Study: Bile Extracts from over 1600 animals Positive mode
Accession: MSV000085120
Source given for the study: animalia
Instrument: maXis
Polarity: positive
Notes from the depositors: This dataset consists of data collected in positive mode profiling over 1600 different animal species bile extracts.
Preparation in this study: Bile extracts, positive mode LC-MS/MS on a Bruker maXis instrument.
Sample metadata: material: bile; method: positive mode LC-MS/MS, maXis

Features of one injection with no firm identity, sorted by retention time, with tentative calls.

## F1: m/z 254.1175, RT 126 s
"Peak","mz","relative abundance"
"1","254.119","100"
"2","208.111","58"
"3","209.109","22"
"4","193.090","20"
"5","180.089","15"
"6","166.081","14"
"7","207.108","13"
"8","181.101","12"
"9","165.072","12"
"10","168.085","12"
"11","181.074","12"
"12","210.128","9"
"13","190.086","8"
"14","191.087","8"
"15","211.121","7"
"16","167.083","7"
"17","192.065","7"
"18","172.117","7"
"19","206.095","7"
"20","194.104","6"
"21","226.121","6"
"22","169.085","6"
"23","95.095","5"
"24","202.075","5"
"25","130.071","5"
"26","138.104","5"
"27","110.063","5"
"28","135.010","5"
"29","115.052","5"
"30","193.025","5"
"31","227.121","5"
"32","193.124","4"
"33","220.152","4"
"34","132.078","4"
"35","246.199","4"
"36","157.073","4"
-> Fragment formulas: 210.128 C15H16N+, 208.111 C15H14N+, 181.101 C14H13+, 165.072 C13H9+. C16H16NO2+; most likely C16H15NO2 as [M+H]+. No structure assigned.

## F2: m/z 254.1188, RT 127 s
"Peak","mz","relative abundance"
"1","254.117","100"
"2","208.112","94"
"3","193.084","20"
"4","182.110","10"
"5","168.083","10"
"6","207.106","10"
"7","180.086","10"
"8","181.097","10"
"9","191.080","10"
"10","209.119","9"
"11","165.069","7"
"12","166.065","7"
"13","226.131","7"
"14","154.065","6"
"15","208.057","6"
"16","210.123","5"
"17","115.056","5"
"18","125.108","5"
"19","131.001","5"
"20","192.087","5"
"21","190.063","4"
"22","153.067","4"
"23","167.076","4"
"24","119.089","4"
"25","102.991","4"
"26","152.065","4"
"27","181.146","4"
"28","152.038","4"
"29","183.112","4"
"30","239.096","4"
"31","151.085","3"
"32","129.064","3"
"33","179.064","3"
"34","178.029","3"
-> C16H16NO2+; most likely C16H15NO2 as [M+H]+. No structure assigned. This scan alone may not settle the call.

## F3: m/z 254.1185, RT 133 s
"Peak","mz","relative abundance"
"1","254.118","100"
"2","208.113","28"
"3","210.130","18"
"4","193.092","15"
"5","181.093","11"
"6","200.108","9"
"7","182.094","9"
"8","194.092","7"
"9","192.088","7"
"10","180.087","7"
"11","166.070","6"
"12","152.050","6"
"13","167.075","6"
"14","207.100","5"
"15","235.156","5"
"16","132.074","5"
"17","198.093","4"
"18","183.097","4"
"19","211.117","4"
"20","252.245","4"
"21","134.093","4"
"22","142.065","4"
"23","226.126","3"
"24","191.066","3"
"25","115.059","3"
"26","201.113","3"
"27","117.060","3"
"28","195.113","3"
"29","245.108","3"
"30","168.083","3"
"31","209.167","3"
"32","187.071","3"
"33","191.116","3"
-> The ion is C16H16NO2+. This scan alone may not settle the call.

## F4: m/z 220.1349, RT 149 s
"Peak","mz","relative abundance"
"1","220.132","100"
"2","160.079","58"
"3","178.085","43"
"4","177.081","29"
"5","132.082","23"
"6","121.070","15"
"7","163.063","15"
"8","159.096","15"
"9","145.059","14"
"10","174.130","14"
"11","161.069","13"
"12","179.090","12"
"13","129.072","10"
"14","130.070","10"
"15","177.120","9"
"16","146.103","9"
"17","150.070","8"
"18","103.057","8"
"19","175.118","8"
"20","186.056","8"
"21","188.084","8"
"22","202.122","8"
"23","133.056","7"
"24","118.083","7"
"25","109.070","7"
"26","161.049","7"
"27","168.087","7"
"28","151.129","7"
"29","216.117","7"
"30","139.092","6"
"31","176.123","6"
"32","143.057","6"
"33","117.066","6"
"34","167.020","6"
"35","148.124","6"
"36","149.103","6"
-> Best ion formula, uncertain: C13H18NO2+. This scan alone may not settle the call.

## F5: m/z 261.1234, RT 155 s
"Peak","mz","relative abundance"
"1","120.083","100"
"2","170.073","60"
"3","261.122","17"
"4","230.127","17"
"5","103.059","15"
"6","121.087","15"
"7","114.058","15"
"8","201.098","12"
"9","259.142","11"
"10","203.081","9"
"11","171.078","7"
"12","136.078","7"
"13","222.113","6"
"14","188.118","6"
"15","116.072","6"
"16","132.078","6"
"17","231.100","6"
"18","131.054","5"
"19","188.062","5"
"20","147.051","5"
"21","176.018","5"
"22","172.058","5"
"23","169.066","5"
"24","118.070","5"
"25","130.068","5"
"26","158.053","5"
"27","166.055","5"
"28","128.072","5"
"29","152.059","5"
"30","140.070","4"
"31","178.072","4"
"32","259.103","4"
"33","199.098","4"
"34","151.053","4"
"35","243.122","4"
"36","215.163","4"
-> Peaks explained: 222.113 C12H16NO3+, 203.081 C11H11N2O2+, 169.066 C12H9O+, 140.070 C7H10NO2+, 128.072 C6H10NO2+, 116.072 C5H10NO2+. C14H17N2O3+; most likely C14H16N2O3 as [M+H]+. No structure assigned. Some main peaks are unassigned, so the spectrum may be mixed.

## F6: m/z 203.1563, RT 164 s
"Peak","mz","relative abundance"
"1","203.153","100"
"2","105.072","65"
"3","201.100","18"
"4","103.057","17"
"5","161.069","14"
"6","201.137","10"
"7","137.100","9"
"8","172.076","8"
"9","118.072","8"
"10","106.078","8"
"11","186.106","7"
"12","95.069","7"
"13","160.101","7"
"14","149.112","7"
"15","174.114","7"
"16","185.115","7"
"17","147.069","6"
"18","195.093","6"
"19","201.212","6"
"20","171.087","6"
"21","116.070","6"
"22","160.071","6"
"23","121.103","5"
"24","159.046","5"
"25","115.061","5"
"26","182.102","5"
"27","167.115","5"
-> Low-mass fragments fit 121.103 C9H13+.

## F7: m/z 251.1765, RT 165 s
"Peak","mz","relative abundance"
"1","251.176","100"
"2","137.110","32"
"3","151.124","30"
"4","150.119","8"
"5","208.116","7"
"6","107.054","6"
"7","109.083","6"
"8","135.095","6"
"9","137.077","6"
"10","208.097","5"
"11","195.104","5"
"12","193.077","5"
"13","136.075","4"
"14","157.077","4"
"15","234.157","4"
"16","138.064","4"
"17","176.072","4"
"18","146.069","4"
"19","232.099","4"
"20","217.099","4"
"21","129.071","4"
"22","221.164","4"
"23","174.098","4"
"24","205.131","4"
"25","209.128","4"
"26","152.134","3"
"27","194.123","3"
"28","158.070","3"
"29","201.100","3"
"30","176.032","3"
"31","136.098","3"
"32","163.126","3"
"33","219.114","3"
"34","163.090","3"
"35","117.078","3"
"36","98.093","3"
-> Best ion formula, uncertain: C14H23N2O2+. This scan alone may not settle the call.

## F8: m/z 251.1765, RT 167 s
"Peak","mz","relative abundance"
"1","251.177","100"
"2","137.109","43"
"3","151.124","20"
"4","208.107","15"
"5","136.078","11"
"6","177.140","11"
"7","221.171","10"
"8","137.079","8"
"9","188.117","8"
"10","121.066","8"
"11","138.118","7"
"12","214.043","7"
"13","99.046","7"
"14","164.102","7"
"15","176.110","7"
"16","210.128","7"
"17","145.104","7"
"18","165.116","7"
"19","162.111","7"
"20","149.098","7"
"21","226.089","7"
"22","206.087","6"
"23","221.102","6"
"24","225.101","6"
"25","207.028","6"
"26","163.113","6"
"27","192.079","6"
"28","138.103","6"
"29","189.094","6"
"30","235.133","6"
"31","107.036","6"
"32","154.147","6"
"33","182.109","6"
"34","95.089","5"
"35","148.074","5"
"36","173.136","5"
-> Best ion formula, uncertain: C14H23N2O2+. This scan alone may not settle the call.
